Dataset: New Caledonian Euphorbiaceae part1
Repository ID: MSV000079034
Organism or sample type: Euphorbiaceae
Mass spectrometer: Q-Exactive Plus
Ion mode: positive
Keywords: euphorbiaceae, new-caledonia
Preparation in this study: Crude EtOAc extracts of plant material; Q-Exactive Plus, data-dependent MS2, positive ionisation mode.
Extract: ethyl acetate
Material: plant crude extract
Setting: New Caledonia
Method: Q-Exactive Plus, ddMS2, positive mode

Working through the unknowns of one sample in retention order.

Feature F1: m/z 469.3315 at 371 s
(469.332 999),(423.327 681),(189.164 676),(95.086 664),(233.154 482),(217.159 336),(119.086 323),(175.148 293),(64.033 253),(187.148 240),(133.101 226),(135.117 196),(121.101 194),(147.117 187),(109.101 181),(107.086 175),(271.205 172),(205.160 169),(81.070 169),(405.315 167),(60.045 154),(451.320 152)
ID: Low-mass fragments fit 119.086 C9H11+, 109.101 C8H13+, 107.086 C8H11+, 95.086 C7H11+, 81.070 C6H9+, 60.045 C2H6NO+. No formula scored well. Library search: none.

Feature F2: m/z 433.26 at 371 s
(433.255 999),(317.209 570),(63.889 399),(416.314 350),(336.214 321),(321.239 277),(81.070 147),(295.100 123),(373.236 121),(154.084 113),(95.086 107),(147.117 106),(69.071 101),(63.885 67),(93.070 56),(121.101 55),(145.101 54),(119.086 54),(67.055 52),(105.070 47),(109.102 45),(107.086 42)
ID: Low-mass fragments fit 119.086 C9H11+, 109.102 C8H13+, 107.086 C8H11+, 105.070 C8H9+, 95.086 C7H11+, 93.070 C7H9+, 81.070 C6H9+, 69.071 C5H9+, 67.055 C5H7+. No formula scored well. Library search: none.

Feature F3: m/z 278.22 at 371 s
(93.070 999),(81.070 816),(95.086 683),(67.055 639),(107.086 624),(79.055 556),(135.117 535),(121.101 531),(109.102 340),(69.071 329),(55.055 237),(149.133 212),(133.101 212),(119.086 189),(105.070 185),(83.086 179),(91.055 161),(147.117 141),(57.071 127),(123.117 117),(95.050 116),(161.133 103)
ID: Composition C18H29O2+; not identified further. The selected precursor is its M+1 isotope peak. Estimated probability 0.92.

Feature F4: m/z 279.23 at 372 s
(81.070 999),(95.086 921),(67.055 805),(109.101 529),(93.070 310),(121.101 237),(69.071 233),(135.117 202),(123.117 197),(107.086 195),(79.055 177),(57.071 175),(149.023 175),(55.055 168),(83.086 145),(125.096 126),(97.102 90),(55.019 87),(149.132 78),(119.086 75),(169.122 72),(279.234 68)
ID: Low-mass fragments fit 149.132 C11H17+, 119.086 C9H11+, 97.102 C7H13+, 83.086 C6H11+, 79.055 C6H7+, 69.071 C5H9+, 67.055 C5H7+, 57.071 C4H9+, 55.055 C4H7+, 55.019 C3H3O+. No formula scored well. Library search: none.

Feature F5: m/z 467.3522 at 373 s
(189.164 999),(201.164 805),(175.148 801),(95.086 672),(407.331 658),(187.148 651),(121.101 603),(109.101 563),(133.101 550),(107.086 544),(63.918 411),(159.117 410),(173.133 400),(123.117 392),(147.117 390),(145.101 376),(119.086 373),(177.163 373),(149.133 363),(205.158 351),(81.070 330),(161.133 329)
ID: Low-mass fragments fit 173.133 C13H17+, 161.133 C12H17+, 149.133 C11H17+, 119.086 C9H11+, 109.101 C8H13+, 107.086 C8H11+, 95.086 C7H11+, 81.070 C6H9+. No formula scored well. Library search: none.

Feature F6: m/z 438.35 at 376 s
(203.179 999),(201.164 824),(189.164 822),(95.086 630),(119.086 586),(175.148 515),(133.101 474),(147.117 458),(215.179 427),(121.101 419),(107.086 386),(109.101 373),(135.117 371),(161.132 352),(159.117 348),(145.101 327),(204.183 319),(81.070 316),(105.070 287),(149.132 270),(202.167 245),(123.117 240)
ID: Low-mass fragments fit 161.132 C12H17+, 149.132 C11H17+, 119.086 C9H11+, 109.101 C8H13+, 107.086 C8H11+, 105.070 C8H9+, 95.086 C7H11+, 81.070 C6H9+. No formula scored well. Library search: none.

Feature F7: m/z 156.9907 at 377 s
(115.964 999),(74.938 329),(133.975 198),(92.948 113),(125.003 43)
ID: Likely inorganic or metal-containing ion. Estimated probability 0.80.

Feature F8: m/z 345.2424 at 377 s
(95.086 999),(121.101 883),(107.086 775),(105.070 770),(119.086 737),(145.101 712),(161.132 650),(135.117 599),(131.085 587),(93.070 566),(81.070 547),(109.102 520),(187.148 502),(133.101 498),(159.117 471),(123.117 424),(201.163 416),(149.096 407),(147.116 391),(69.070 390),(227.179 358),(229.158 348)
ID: Low-mass fragments fit 161.132 C12H17+, 131.085 C10H11+, 119.086 C9H11+, 109.102 C8H13+, 107.086 C8H11+, 105.070 C8H9+, 95.086 C7H11+, 93.070 C7H9+, 81.070 C6H9+, 69.070 C5H9+. No formula scored well. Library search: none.
